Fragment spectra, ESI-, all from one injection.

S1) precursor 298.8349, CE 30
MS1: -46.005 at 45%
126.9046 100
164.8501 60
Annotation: Likely inorganic or metal-containing ion. A better scan would help confirm this. Retention time: 11.6 min.

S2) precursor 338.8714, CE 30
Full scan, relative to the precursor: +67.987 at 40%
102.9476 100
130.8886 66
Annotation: Likely inorganic or metal-containing ion. A better scan would help confirm this. Retention time: 11.7 min.

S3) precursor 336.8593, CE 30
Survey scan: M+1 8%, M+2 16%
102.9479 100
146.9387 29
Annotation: Likely inorganic or metal-containing ion. Retention time: 11.7 min.

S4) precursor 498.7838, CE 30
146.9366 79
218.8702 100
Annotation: Likely inorganic or metal-containing ion. A better scan would help confirm this. Retention time: 11.8 min.

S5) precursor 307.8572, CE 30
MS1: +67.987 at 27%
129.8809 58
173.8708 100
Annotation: Likely inorganic or metal-containing ion. A better scan would help confirm this. Retention time: 11.8 min.

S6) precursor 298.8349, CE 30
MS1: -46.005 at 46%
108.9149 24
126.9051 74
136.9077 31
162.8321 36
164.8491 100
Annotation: Likely inorganic or metal-containing ion. Retention time: 11.8 min.

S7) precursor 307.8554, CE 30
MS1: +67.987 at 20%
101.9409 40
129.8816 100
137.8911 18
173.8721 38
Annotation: Likely inorganic or metal-containing ion. A better scan would help confirm this. Retention time: 11.8 min.

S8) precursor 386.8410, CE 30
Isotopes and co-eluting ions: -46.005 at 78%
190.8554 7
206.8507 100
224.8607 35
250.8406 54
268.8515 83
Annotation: Likely inorganic or metal-containing ion. Retention time: 11.8 min.

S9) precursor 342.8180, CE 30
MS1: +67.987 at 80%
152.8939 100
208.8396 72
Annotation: Likely inorganic or metal-containing ion. A better scan would help confirm this. Retention time: 11.9 min.

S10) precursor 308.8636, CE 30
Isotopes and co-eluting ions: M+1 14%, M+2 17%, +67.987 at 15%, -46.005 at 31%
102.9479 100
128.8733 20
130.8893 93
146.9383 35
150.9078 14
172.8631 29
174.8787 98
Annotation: Likely inorganic or metal-containing ion. Retention time: 11.9 min.

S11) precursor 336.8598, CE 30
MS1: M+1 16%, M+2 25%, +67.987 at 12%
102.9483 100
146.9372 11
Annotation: Likely inorganic or metal-containing ion. Retention time: 11.9 min.

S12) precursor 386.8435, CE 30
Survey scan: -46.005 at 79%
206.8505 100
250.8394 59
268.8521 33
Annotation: Likely inorganic or metal-containing ion. Retention time: 12.0 min.

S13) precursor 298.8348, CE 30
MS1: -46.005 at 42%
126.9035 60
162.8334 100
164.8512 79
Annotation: Likely inorganic or metal-containing ion. Retention time: 12.0 min.

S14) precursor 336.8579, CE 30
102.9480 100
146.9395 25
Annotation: Likely inorganic or metal-containing ion. Retention time: 12.0 min.

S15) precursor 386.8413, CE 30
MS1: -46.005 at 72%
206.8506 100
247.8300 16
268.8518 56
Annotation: Likely inorganic or metal-containing ion. A better scan would help confirm this. Retention time: 12.0 min.

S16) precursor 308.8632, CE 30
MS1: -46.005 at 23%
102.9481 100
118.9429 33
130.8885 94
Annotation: Likely inorganic or metal-containing ion. A better scan would help confirm this. Retention time: 12.1 min.

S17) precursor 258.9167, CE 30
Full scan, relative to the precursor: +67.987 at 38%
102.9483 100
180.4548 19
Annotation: Likely inorganic or metal-containing ion. A better scan would help confirm this. Retention time: 12.1 min.

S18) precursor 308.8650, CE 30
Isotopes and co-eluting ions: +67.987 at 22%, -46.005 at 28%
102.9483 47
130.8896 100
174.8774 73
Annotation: Likely inorganic or metal-containing ion. Retention time: 12.1 min.

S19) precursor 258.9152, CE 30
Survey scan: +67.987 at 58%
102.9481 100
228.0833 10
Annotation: Likely inorganic or metal-containing ion. A better scan would help confirm this. Retention time: 12.2 min.

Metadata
Source: Ipomoea batatas
MS platform: Shimadzu LCMS-9030
Extract: 80% methanol
Method: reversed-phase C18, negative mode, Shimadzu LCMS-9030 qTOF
Strain: Blesbok
Material: leaves
Run details: number: 1
Study: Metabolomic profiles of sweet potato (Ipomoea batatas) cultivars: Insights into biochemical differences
